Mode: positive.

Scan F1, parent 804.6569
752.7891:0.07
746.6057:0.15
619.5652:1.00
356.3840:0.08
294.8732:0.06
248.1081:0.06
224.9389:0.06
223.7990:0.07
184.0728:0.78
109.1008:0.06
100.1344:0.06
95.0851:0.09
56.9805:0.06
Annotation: No confident match or formula.

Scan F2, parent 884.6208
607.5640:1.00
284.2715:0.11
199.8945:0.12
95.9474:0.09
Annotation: C45H91NO13P+; most likely C45H87O13P as [M+NH4]+. No structure assigned. Class: Glycerophospholipids.
Assigned peaks: 607.5640: C39H75O4+

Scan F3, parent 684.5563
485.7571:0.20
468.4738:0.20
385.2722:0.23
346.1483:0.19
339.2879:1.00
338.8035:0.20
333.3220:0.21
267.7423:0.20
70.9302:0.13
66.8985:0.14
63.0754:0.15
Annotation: Best ion formula, uncertain: C43H74NO5+.
Assigned peaks: 339.2879: C21H39O3+; 385.2722: C25H37O3+; 468.4738: C30H62NO2+

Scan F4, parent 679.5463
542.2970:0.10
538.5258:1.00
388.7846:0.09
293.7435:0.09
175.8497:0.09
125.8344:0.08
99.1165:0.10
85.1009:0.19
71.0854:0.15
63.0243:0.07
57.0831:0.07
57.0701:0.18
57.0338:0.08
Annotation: Composition C37H77NO7P+; not identified further. The selected precursor is its M+1 isotope peak.

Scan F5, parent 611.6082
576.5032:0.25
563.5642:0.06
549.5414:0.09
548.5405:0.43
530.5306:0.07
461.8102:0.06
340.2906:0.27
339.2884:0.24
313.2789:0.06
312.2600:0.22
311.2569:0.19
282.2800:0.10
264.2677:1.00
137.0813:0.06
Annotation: Candidate ion formulas, none certain: C38H79N2O3+ (40% of fragment height).

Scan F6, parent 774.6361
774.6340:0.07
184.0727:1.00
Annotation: Lipid PC O-36:1 (C44H88NO7P, [M+H]+); chains and positions are not fixed. This scan alone may not settle the call.
Assigned peaks: 184.0727: C5H15NO4P+; 774.6340: C44H89NO7P+ (precursor)

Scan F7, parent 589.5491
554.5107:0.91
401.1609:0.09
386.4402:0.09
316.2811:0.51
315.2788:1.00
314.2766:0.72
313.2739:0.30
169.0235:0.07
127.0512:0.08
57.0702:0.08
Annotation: Neutral losses: H2O + NH3 to 554.5107.

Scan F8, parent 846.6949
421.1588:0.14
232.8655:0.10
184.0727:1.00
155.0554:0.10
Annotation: C48H97NO8P+; most likely C48H96NO8P as [M+H]+. No structure assigned.
Assigned peaks: 184.0727: C5H15NO4P+

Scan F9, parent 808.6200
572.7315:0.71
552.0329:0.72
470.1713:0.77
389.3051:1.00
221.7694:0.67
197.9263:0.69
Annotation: Best ion formula, uncertain: C47H87NO7P+. Some main peaks are unassigned, so the spectrum may be mixed.

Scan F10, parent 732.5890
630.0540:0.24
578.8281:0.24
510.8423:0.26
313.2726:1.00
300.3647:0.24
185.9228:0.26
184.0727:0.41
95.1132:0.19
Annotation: C41H83NO7P+; most likely C41H82NO7P as [M+H]+. No structure assigned. Some main peaks are unassigned, so the spectrum may be mixed.

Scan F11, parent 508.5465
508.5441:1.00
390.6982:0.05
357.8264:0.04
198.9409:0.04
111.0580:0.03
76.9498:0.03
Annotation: Reads as inorganic or metal-containing ion.

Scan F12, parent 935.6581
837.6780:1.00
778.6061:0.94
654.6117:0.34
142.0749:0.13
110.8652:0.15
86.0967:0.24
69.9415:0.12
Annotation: Neutral losses: H3PO4 to 837.6780.

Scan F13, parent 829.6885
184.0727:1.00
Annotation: Probably PC O-40:2, C48H94NO7P, as [M+H]+. The selected precursor is its M+1 isotope peak.

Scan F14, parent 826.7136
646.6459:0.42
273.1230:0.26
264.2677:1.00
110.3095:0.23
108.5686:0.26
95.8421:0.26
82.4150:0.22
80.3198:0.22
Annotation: C49H96NO8+; most likely C49H95NO8 as [M+H]+. No structure assigned.

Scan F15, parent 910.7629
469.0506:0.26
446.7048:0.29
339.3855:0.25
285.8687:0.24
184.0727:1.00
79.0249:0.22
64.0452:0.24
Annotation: Best ion formula, uncertain: C54H105NO7P+.
Assigned peaks: 184.0727: C5H15NO4P+

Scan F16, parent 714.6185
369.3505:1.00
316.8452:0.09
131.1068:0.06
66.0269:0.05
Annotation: Probably CE 22:6, C49H76O2, as [M+NH4]+.
Assigned peaks: 131.1068: C7H15O2+; 369.3505: C27H45+

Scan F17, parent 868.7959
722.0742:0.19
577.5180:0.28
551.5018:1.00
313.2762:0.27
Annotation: Best ion formula, uncertain: C53H106NO7+.
Assigned peaks: 313.2762: C22H35N+•; 551.5018: C35H67O4+

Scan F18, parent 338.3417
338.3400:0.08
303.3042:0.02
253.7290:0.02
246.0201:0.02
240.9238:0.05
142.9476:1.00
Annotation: Best ion formula, uncertain: C22H44NO+. Some main peaks are unassigned, so the spectrum may be mixed.

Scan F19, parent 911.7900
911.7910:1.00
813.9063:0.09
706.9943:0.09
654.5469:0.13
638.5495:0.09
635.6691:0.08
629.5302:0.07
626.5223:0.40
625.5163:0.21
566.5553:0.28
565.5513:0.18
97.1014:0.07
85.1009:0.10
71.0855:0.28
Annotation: Unknown.

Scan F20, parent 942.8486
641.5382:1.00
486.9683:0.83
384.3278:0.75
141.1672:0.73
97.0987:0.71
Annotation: Composition C60H112NO6+; not identified further. Some main peaks are unassigned, so the spectrum may be mixed.

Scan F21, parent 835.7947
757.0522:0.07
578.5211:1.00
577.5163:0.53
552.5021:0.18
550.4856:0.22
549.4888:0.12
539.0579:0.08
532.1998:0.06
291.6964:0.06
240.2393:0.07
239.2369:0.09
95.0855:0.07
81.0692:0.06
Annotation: Composition C53H104NO5+; not identified further. The selected precursor is its M+1 isotope peak.

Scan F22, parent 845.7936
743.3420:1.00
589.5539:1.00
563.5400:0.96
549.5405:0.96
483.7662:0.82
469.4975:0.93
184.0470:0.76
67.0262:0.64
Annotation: Best ion formula, uncertain: C55H105O5+.

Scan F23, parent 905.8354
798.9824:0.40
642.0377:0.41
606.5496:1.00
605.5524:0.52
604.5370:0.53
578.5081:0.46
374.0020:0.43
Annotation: Composition C57H110NO6+; not identified further. The selected precursor is its M+1 isotope peak.

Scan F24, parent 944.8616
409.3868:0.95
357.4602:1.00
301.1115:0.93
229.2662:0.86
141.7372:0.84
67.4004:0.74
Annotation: Best ion formula, uncertain: C60H114NO6+. Some main peaks are unassigned, so the spectrum may be mixed.

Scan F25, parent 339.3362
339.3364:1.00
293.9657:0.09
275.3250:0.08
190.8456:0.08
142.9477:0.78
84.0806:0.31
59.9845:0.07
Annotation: Best ion formula, uncertain: C21H43N2O+. This ion alone may not settle the call.

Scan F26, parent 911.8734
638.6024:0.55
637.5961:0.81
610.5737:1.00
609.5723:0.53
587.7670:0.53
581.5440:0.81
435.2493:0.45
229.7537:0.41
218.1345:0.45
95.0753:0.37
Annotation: Best ion formula, uncertain: C56H115N2O6+.

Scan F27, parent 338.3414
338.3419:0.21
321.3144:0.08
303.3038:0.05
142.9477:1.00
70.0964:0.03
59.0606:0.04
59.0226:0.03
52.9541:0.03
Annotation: Best ion formula, uncertain: C22H44NO+. Some main peaks are unassigned, so the spectrum may be mixed.

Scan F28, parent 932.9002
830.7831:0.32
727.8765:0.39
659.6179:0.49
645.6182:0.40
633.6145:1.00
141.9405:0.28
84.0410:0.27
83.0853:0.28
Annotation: Best ion formula, uncertain: C60H118NO5+. Class: Glycerolipids.
Assigned peaks: 83.0853: C6H11+; 633.6145: C42H81O3+; 645.6182: C43H81O3+; 659.6179: C43H81NO3+•

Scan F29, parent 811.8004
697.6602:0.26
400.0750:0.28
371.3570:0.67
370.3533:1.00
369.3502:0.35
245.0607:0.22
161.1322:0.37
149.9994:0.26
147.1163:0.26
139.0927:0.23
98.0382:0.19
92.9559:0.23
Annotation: Unassigned.

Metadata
Organism or sample type: Homo sapiens
MS platform: Thermo Q Exactive Orbitrap
Strain: CWR22res
Material: prostate cancer cells
Genotype: THEM6 overexpression
Extract: butanol-methanol 1:1
This injection: chromatography: Reversed phase; Acquity CSH C18 (100 x 2.1mm, 1.7um); condition: CWR22res_T6_OE
Data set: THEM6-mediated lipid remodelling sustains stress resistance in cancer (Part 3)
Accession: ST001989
